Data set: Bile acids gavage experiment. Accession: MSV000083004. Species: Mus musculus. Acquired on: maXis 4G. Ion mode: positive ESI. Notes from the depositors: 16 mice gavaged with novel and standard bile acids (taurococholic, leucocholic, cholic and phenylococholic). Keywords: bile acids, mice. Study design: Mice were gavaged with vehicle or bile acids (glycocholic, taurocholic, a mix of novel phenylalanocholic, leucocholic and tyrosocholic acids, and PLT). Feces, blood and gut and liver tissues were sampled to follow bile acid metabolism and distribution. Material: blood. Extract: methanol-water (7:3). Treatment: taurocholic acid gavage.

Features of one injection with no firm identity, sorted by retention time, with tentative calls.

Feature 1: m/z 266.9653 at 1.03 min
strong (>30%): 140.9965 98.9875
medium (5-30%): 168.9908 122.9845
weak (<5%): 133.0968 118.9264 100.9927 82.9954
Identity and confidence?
Ion formula probably C3H9O10P2+. The call may need more than this one scan. Some main peaks are unassigned, so the spectrum may be mixed.

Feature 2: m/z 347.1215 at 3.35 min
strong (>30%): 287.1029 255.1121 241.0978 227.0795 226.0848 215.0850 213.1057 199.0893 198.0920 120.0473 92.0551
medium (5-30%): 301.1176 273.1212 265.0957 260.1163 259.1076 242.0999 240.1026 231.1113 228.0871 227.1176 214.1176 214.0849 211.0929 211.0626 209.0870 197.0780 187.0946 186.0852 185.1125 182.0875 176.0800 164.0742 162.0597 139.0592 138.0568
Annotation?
Ion formula probably C17H19N2O6+.
Annotated peaks: 301.1176 C16H17N2O4+ (loss of CH2O2); 287.1029 C15H15N2O4+ (loss of C2H4O2); 265.0957 C16H13N2O2+ (loss of CH6O4); 260.1163 C14H16N2O3+•; 259.1076 C14H15N2O3+ (loss of C3H4O3); 255.1121 C15H15N2O2+ (loss of C2H4O4); 241.0978 C14H13N2O2+; 240.1026 C15H14NO2+; 227.1176 C14H15N2O+; 227.0795 C10H13NO5+•; 226.0848 C11H14O5+•; 214.0849 C10H14O5+•; 211.0626 C13H9NO2+•; 198.0920 C13H12NO+; 197.0780 C5H13N2O6+; 139.0592 C4H11O5+

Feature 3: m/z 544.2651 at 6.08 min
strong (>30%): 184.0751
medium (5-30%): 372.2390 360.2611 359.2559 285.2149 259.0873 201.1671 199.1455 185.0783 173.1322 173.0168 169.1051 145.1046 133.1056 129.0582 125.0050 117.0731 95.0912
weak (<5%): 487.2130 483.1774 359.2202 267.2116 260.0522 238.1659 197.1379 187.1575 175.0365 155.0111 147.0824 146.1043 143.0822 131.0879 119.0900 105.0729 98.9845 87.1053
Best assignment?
A weak lead: LPS 20:5, C26H42NO9P, [M+H]+. A better scan would help confirm this.
Annotated peaks: 372.2390 C19H34NO6+; 359.2559 C23H35O3+; 267.2116 C20H27+; 173.1322 C13H17+; 155.0111 C3H8O5P+

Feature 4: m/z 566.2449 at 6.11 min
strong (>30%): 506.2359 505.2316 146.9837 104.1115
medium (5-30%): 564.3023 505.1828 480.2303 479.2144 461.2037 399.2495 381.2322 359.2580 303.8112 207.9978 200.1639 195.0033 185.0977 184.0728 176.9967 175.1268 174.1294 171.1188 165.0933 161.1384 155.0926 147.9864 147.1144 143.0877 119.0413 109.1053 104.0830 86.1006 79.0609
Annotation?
Ion formula probably C26H42NNaO9P+. This ion alone may not settle the call.

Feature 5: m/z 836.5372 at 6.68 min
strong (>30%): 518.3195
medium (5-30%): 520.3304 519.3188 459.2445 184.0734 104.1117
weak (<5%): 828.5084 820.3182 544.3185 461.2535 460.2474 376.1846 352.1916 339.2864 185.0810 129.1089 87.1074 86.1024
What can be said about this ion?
Ion formula probably C46H79NO10P+. This ion alone may not settle the call.
Annotated peaks: 520.3304 C29H46NO7+

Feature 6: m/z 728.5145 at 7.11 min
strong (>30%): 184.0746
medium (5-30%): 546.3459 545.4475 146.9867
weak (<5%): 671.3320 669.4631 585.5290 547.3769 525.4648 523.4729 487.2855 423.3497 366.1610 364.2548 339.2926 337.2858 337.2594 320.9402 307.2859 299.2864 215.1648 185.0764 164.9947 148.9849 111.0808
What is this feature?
Likely formula C40H74NO8P ([M+H]+, ion C40H75NO8P+).

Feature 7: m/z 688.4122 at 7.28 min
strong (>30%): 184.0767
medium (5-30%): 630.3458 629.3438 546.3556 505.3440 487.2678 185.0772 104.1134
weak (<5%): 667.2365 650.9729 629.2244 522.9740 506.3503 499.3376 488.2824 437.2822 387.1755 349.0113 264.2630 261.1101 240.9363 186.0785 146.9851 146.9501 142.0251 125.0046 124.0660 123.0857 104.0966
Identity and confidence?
A weak lead: PS 29:3, C35H62NO10P, [M+H]+.
Annotated peaks: 630.3458 C31H53NO10P+ (loss of C4H10); 629.3438 C32H54O10P+ (loss of C3H9N); 546.3556 C28H53NO7P+; 505.3440 C30H50O4P+; 487.2678 C21H44O10P+; 261.1101 C8H22O7P+

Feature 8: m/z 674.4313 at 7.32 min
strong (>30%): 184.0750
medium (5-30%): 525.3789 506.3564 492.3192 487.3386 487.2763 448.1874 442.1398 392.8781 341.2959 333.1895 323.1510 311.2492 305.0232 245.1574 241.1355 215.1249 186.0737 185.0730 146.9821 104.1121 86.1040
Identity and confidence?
Formula candidates: C33H66NNaO9P+ 0.28.

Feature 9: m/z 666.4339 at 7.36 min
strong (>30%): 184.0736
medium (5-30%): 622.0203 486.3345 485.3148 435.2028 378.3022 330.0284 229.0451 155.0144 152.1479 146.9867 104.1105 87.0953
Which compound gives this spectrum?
Ion formula probably C33H65NO10P+. A better scan would help confirm this.
Annotated peaks: 486.3345 C26H49NO5P+; 378.3022 C23H40NO3+

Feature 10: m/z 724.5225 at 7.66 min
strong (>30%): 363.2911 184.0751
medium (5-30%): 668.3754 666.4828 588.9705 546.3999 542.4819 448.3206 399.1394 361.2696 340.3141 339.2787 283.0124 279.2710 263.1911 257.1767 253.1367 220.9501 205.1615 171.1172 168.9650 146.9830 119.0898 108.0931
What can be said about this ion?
Ion formula probably C41H75NO7P+. Class: Glycerophospholipids.
Annotated peaks: 666.4828 C38H69NO6P+ (loss of C3H6O); 448.3206 C23H47NO5P+; 363.2911 C23H39O3+; 257.1767 C14H25O4+; 171.1172 C13H15+

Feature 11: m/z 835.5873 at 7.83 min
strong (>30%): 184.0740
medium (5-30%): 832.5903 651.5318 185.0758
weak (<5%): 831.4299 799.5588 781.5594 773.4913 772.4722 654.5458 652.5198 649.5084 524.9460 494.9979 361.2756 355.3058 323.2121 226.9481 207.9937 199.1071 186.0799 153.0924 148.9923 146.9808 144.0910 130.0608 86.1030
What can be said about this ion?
Ion formula probably C47H84N2O8P+. A better scan would help confirm this.

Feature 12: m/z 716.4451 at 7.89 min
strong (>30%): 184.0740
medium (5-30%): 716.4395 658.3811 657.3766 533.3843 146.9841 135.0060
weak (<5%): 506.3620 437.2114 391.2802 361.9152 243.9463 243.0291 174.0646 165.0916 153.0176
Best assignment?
Ion formula probably C37H67NO10P+. A better scan would help confirm this.
Annotated peaks: 658.3811 C34H59O10P+•; 657.3766 C34H58O10P+ (loss of C3H9N); 533.3843 C32H53O6+; 506.3620 C26H53NO6P+; 243.0291 C13H7O5+; 165.0916 C10H13O2+; 153.0176 C7H5O4+; 146.9841 C4H4O4P+

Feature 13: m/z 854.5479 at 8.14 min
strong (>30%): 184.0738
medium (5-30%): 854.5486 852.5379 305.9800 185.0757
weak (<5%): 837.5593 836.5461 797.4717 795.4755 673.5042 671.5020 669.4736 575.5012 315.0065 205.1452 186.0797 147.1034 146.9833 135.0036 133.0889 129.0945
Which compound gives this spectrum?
Likely formula C46H80NO11P ([M+H]+, ion C46H81NO11P+).

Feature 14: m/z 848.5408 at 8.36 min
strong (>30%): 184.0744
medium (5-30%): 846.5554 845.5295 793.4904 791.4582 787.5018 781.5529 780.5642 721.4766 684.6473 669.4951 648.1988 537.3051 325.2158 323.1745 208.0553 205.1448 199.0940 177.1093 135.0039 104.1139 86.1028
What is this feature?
A weak lead: PS 41:7, C47H78NO10P, [M+H]+.
Annotated peaks: 793.4904 C43H72NO10P+•; 205.1448 C10H21O4+

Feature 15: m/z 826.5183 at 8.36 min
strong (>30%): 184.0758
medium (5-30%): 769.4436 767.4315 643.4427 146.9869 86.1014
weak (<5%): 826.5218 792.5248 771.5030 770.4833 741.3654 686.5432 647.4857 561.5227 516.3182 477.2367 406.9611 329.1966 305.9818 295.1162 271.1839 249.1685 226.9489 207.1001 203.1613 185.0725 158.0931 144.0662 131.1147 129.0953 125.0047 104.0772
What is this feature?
Likely formula C44H76NO11P ([M+H]+, ion C44H77NO11P+). Class: Glycerophospholipids.
Possible structures for C44H76NO11P [M+H]+ (probability): CCCCCC=CCC=CCC=CCCCCC(=O)OCC(COP(=O)([O-])OCC[N+](C)(C)C)OC(=O)CC=CCC1C(O)CC(O)C1C=CC(O)CCCCC: 0.04; CCCCCC=CCC=CCC=CCCCCC(=O)OC(COC(=O)CC=CCC1C(O)CC(O)C1C=CC(O)CCCCC)COP(=O)([O-])OCC[N+](C)(C)C: 0.04; CCC=CCC=CCC=CCCCCCCCC(=O)OC(COC(=O)CC=CCC1C(O)CC(O)C1C=CC(O)CCCCC)COP(=O)([O-])OCC[N+](C)(C)C: 0.04; CCC=CCC=CCC=CCCCCCCCC(=O)OCC(COP(=O)([O-])OCC[N+](C)(C)C)OC(=O)CC=CCC1C(O)CC(O)C1C=CC(O)CCCCC: 0.03; not listed: 0.85
Annotated peaks: 826.5218 precursor; 144.0662 C6H10NO3+

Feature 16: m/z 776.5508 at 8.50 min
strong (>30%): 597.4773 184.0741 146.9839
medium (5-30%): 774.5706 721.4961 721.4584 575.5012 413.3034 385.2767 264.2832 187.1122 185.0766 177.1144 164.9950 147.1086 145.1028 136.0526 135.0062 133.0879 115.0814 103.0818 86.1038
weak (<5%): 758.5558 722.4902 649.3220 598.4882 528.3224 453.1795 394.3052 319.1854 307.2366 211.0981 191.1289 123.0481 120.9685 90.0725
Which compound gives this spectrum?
Ion formula probably C45H79NO7P+.
Annotated peaks: 575.5012 C37H67O4+; 211.0981 C11H15O4+; 191.1289 C9H19O4+; 187.1122 C13H15O+; 164.9950 C4H6O5P+; 146.9839 C4H4O4P+; 120.9685 C2H2O4P+
